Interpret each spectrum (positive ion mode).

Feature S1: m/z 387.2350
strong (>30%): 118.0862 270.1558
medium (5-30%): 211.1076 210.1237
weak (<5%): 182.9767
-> Low-mass fragments fit 118.0862 C5H12NO2+. No confident formula. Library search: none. It comes off at 73 s.

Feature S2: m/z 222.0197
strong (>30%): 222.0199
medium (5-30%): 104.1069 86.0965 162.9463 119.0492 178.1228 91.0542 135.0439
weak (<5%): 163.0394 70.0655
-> Tentative composition C5H13KNO4S+. A better scan would help confirm this. It comes off at 71 s.

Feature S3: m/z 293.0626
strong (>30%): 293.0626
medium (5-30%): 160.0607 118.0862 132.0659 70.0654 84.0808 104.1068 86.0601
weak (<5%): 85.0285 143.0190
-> Low-mass fragments fit 160.0607 C6H10NO4+, 132.0659 C5H10NO3+, 118.0862 C5H12NO2+, 86.0601 C4H8NO+, 85.0285 C4H5O2+, 84.0808 C5H10N+, 70.0654 C4H8N+. Commonly read as 84.0808 (lysine or pipecolate immonium), 70.0654 (proline immonium), though other structures fit. Formula candidates: C10H17N2O4S2+ (score 0.26, explains 77%). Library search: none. It comes off at 72 s.

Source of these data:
Instrument: Q Exactive
Run type: pooled QC
Method: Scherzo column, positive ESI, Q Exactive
Dataset: Tomato Endophyte Positive Mode
Tags: Tomato, Endophyte
